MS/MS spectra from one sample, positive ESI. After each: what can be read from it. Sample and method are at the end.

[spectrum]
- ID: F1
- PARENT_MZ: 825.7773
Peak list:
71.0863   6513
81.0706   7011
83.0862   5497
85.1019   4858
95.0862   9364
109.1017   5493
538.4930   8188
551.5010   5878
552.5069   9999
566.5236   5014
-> By mass alone: 109.1017 C8H13+, 95.0862 C7H11+, 85.1019 C6H13+, 83.0862 C6H11+, 81.0706 C6H9+, 71.0863 C5H11+. Formula: undetermined. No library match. Eluted at 1279 s. Collision energy 27.5.

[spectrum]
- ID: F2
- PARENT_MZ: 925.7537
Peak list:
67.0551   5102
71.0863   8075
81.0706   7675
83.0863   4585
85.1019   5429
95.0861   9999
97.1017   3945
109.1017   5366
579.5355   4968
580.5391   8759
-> By mass alone: 109.1017 C8H13+, 97.1017 C7H13+, 95.0861 C7H11+, 85.1019 C6H13+, 83.0863 C6H11+, 81.0706 C6H9+, 71.0863 C5H11+, 67.0551 C5H7+. Formula: undetermined. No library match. The spectrum may be mixed. Eluted at 1280 s. Collision energy 27.5.

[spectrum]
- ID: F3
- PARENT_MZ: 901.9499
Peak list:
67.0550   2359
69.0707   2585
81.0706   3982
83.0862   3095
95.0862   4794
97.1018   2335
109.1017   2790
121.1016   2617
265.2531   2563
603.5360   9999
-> By mass alone: 109.1017 C8H13+, 97.1018 C7H13+, 95.0862 C7H11+, 83.0862 C6H11+, 81.0706 C6H9+, 69.0707 C5H9+, 67.0550 C5H7+. Formula: undetermined. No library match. The spectrum may be mixed. Eluted at 1281 s. Collision energy 27.5.

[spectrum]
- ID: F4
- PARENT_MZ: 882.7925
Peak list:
67.0551   3891 C5H7+
69.0707   3061 C5H9+
81.0706   5532 C6H9+
83.0862   3337 C6H11+
91.0548   2968 C7H7+
95.0861   6347 C7H11+
109.1017   3554 C8H13+
121.1016   3530
339.2900   9999 C21H39O3+
625.5199   5932 C41H69O4+
-> Best ion formula, uncertain: C57H104NO5+. Estimated probability 0.55. Eluted at 1281 s. Collision energy 27.5.

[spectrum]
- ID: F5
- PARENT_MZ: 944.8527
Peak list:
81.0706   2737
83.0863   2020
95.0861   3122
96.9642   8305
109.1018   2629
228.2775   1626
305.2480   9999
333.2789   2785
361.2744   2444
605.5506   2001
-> Best ion formula, uncertain: C60H112NO6+. Eluted at 1282 s. Collision energy 27.5.

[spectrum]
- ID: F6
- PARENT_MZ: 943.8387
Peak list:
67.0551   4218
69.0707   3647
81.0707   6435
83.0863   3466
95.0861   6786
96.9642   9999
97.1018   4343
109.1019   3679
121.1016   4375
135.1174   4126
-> By mass alone: 109.1019 C8H13+, 97.1018 C7H13+, 95.0861 C7H11+, 83.0863 C6H11+, 81.0707 C6H9+, 69.0707 C5H9+, 67.0551 C5H7+. Formula: undetermined. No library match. Eluted at 1282 s. Collision energy 27.5.

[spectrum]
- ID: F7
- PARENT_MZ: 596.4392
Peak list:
83.0863   1517 C6H11+
89.0604   5371 C4H9O2+
96.9642   1390
107.0861   1678 C8H11+
121.1015   2983
133.0862   5527 C6H13O3+
135.1172   9999
177.1125   1844 C8H17O4+
191.1799   2439 C14H23+
239.1496   1673 C10H23O6+
-> Best ion formula, uncertain: C30H62NO10+. Estimated probability 0.52. Eluted at 1282 s. Collision energy 27.5.

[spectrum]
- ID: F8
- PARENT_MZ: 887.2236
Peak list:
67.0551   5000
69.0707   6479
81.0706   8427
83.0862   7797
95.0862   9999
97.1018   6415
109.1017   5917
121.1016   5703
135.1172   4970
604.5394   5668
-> By mass alone: 109.1017 C8H13+, 97.1018 C7H13+, 95.0862 C7H11+, 83.0862 C6H11+, 81.0706 C6H9+, 69.0707 C5H9+, 67.0551 C5H7+. Formula: undetermined. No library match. The spectrum may be mixed. Eluted at 1283 s. Collision energy 27.5.

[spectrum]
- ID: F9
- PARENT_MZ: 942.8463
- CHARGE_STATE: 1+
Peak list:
67.0551   7021 C5H7+
69.0708   5327 C5H9+
81.0707   9916 C6H9+
83.0863   7104 C6H11+
95.0862   9999 C7H11+
96.9640   8827
97.1017   5380 C7H13+
109.1016   5102 C8H13+
121.1015   4675
643.5586   3215 C41H73NO4+•
-> Best ion formula, uncertain: C60H112NO6+. Estimated probability 0.80. Eluted at 1284 s. Collision energy 27.5.

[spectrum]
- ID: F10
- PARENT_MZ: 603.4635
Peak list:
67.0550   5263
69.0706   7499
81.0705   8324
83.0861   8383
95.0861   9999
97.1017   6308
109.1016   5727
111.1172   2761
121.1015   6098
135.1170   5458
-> Formula candidates: C37H63O6+ (score 0.89, explains 93%). Top candidate: [M+H]+ of C37H62O6. Under C37H63O6+: fragments: 111.1172 C8H15+, 109.1016 C8H13+, 97.1017 C7H13+, 95.0861 C7H11+, 83.0861 C6H11+, 81.0705 C6H9+, 69.0706 C5H9+, 67.0550 C5H7+. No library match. The spectrum may be mixed. Eluted at 1284 s. Collision energy 27.5.

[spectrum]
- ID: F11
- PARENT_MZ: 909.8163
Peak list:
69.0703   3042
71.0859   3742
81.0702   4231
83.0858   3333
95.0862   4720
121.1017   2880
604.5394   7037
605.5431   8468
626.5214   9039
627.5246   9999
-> By mass alone: 95.0862 C7H11+, 83.0858 C6H11+, 81.0702 C6H9+, 71.0859 C5H11+, 69.0703 C5H9+. Formula: undetermined. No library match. The spectrum may be mixed. Eluted at 1284 s. Collision energy 27.5.

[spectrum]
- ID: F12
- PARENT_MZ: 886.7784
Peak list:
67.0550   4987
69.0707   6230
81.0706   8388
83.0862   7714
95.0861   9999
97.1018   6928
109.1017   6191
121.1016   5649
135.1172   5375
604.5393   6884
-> By mass alone: 109.1017 C8H13+, 97.1018 C7H13+, 95.0861 C7H11+, 83.0862 C6H11+, 81.0706 C6H9+, 69.0707 C5H9+, 67.0550 C5H7+. Formula: undetermined. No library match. The spectrum may be mixed. Eluted at 1284 s. Collision energy 27.5.

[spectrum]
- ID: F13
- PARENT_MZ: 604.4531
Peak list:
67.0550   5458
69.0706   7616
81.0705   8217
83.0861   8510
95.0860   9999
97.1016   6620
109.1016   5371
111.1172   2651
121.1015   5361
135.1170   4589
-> By mass alone: 111.1172 C8H15+, 109.1016 C8H13+, 97.1016 C7H13+, 95.0860 C7H11+, 83.0861 C6H11+, 81.0705 C6H9+, 69.0706 C5H9+, 67.0550 C5H7+. Formula candidates: C43H58NO+ (score 0.42, explains 87%). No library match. The spectrum may be mixed. Eluted at 1285 s. Collision energy 27.5.

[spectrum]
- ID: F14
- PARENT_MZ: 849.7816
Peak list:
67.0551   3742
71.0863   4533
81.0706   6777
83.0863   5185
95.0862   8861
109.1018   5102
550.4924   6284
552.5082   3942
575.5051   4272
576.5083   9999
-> By mass alone: 109.1018 C8H13+, 95.0862 C7H11+, 83.0863 C6H11+, 81.0706 C6H9+, 71.0863 C5H11+, 67.0551 C5H7+. Formula: undetermined. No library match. Eluted at 1286 s. Collision energy 27.5.

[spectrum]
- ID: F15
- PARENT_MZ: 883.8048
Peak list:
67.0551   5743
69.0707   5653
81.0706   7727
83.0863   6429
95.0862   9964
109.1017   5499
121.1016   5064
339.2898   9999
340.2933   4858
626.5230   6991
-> By mass alone: 109.1017 C8H13+, 95.0862 C7H11+, 83.0863 C6H11+, 81.0706 C6H9+, 69.0707 C5H9+, 67.0551 C5H7+. Formula: undetermined. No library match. Eluted at 1287 s. Collision energy 27.5.

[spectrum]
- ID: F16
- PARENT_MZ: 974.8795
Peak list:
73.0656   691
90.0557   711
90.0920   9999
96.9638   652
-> By mass alone: 90.0920 C4H12NO+, 90.0557 C3H8NO2+, 73.0656 C4H9O+. Formula: undetermined. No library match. Eluted at 1287 s. Collision energy 27.5.

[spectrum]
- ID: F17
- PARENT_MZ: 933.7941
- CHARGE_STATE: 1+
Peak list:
67.0550   710 C5H7+
81.0706   1104 C6H9+
83.0862   707 C6H11+
95.0862   1355 C7H11+
601.5198   709
623.5025   984 C39H68NaO4+
629.5516   1012
651.5327   1698
653.5493   752 C41H74NaO4+
933.7892   9999 C59H106NaO6+ (precursor)
-> Composition C59H106NaO6+; not identified further. This ion alone may not settle the call. Estimated probability 0.96. Eluted at 1287 s. Collision energy 27.5.

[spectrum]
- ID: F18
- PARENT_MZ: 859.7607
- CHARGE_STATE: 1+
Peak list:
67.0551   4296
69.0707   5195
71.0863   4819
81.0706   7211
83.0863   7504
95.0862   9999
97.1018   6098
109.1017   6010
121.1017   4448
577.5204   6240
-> By mass alone: 109.1017 C8H13+, 97.1018 C7H13+, 95.0862 C7H11+, 83.0863 C6H11+, 81.0706 C6H9+, 71.0863 C5H11+, 69.0707 C5H9+, 67.0551 C5H7+. Formula: undetermined. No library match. Eluted at 1287 s. Collision energy 27.5.

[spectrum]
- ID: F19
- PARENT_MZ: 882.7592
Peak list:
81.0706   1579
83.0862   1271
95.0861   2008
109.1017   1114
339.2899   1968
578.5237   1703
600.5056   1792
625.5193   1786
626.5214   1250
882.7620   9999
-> Best ion formula, uncertain: C55H102NaO6+. The spectrum may be mixed. Eluted at 1288 s. Collision energy 27.5.

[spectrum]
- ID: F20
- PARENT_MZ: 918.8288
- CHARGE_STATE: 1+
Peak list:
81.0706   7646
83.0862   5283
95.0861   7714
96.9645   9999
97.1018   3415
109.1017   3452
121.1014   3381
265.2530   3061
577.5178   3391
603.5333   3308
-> By mass alone: 109.1017 C8H13+, 97.1018 C7H13+, 95.0861 C7H11+, 83.0862 C6H11+, 81.0706 C6H9+. Formula: undetermined. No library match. Eluted at 1289 s. Collision energy 27.5.

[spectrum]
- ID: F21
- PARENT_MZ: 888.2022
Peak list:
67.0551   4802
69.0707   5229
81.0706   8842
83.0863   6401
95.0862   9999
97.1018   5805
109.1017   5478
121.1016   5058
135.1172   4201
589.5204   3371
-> By mass alone: 109.1017 C8H13+, 97.1018 C7H13+, 95.0862 C7H11+, 83.0863 C6H11+, 81.0706 C6H9+, 69.0707 C5H9+, 67.0551 C5H7+. Formula: undetermined. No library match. The spectrum may be mixed. Eluted at 1289 s. Collision energy 27.5.

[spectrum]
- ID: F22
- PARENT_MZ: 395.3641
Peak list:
89.0603   445
96.9636   1819
133.0863   220
180.1752   337 C12H22N+
197.2016   3689 C12H25N2+
377.3534   5908 C24H45N2O+ (loss of H2O)
395.3640   9999 C24H47N2O2+ (precursor)
-> Best ion formula, uncertain: C24H47N2O2+. Estimated probability 0.78. Eluted at 1289 s. Collision energy 27.5.
Candidates for C24H46N2O2 [M+H]+, with the chance of each: 1,14-diazacyclohexacosane-2,15-dione, O=C1CCCCCCCCCCCNC(=O)CCCCCCCCCCCN1, p=0.35; not listed, p=0.65

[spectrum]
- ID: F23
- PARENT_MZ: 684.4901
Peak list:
83.0862   1941 C6H11+
89.0604   4855 C4H9O2+
96.9646   2103
107.0862   2878 C8H11+
121.1015   2771
133.0862   6288 C6H13O3+
135.1172   9999
177.1129   1794 C8H17O4+
191.1799   1953 C14H23+
359.0285   3381
-> Best ion formula, uncertain: C34H70NO12+. Estimated probability 0.70. Eluted at 1290 s. Collision energy 27.5.
Candidates for C34H66O12 [M+NH4]+, with the chance of each: CC(C)CC(C)(C#CC(C)(CC(C)C)OCCOCCOCCOCCOCCO)OCCOCCOCCOCCOCCO, p=0.21; not listed, p=0.79

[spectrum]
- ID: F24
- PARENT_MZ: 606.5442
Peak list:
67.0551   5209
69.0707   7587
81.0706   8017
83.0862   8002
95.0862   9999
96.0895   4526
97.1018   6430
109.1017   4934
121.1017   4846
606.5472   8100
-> By mass alone: 109.1017 C8H13+, 97.1018 C7H13+, 95.0862 C7H11+, 83.0862 C6H11+, 81.0706 C6H9+, 69.0707 C5H9+, 67.0551 C5H7+. Formula: undetermined. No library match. Eluted at 1290 s. Collision energy 27.5.

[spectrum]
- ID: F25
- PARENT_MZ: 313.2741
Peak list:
57.0708   6498 C4H9+
65.9290   4528
71.0863   6293 C5H11+
81.0705   2856 C6H9+
83.0862   3247 C6H11+
85.1019   4350 C6H13+
91.0549   5136 C7H7+
95.0862   4484 C7H11+
109.1017   3862 C8H13+
313.2742   9999 C19H37O3+ (precursor)
-> Likely the lipid MG 16:0 (C19H38O4, [M+H-H2O]+). Estimated probability 0.75. Eluted at 1290 s. Collision energy 27.5.

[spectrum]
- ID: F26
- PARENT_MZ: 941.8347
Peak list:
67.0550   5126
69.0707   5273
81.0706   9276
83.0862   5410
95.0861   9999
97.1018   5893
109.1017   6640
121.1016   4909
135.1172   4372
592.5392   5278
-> Best ion formula, uncertain: C60H110NO6+. Eluted at 1292 s. Collision energy 27.5.

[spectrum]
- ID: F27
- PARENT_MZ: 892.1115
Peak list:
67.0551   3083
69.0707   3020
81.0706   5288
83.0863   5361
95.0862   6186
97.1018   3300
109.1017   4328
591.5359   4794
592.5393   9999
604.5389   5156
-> By mass alone: 109.1017 C8H13+, 97.1018 C7H13+, 95.0862 C7H11+, 83.0863 C6H11+, 81.0706 C6H9+, 69.0707 C5H9+, 67.0551 C5H7+. Formula: undetermined. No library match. The spectrum may be mixed. Eluted at 1293 s. Collision energy 27.5.

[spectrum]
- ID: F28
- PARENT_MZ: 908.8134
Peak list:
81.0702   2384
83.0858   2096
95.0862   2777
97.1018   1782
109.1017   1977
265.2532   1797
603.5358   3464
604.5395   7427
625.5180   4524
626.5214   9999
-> By mass alone: 109.1017 C8H13+, 97.1018 C7H13+, 95.0862 C7H11+, 83.0858 C6H11+, 81.0702 C6H9+. Formula: undetermined. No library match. The spectrum may be mixed. Eluted at 1293 s. Collision energy 27.5.

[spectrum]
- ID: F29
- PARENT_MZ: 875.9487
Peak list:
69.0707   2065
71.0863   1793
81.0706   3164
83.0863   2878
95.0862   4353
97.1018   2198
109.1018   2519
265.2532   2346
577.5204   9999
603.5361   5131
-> By mass alone: 109.1018 C8H13+, 97.1018 C7H13+, 95.0862 C7H11+, 83.0863 C6H11+, 81.0706 C6H9+, 71.0863 C5H11+, 69.0707 C5H9+. Formula: undetermined. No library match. The spectrum may be mixed. Eluted at 1294 s. Collision energy 27.5.

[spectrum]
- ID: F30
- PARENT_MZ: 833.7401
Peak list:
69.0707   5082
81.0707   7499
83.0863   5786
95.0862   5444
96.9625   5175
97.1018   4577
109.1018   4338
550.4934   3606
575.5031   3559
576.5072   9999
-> By mass alone: 109.1018 C8H13+, 97.1018 C7H13+, 95.0862 C7H11+, 83.0863 C6H11+, 81.0707 C6H9+, 69.0707 C5H9+. Formula: undetermined. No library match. Eluted at 1294 s. Collision energy 27.5.

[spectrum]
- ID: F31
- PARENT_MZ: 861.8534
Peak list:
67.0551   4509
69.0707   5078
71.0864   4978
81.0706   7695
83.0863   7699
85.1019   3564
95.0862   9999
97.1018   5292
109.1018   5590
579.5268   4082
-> By mass alone: 109.1018 C8H13+, 97.1018 C7H13+, 95.0862 C7H11+, 85.1019 C6H13+, 83.0863 C6H11+, 81.0706 C6H9+, 71.0864 C5H11+, 69.0707 C5H9+, 67.0551 C5H7+. Formula: undetermined. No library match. The spectrum may be mixed. Eluted at 1294 s. Collision energy 27.5.

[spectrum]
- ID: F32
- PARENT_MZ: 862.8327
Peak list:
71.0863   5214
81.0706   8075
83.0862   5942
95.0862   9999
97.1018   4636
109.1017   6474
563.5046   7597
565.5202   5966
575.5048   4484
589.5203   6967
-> By mass alone: 109.1017 C8H13+, 97.1018 C7H13+, 95.0862 C7H11+, 83.0862 C6H11+, 81.0706 C6H9+, 71.0863 C5H11+. Formula: undetermined. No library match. The spectrum may be mixed. Eluted at 1295 s. Collision energy 27.5.

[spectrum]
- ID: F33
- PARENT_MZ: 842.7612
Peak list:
67.0551   4182 C5H7+
69.0707   4436 C5H9+
71.0863   5649 C5H11+
81.0706   7499 C6H9+
83.0863   4475 C6H11+
85.1019   3872 C6H13+
95.0862   9999 C7H11+
97.1018   4980 C7H13+
109.1017   5659 C8H13+
121.1018   3630
-> Best ion formula, uncertain: C54H100NO5+. This ion alone may not settle the call. Estimated probability 0.70. Eluted at 1295 s. Collision energy 27.5.

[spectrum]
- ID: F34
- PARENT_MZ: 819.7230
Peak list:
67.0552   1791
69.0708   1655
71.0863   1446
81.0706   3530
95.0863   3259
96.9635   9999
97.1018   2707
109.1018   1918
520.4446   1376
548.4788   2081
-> By mass alone: 109.1018 C8H13+, 97.1018 C7H13+, 95.0863 C7H11+, 81.0706 C6H9+, 71.0863 C5H11+, 69.0708 C5H9+, 67.0552 C5H7+. Formula: undetermined. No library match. Eluted at 1295 s. Collision energy 27.5.

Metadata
Source: Homo sapiens
Mass spectrometer: Thermo Q Exactive Orbitrap
Sample metadata: clinical group: healthy; extract: hexane phase (neutral lipids); material: adipose tissue; extraction phase: HEX; chromatography: Reversed phase; Thermo Accucore C18 (150 x 2.1mm,2.6um); sample source: Gluteal WAT
Project: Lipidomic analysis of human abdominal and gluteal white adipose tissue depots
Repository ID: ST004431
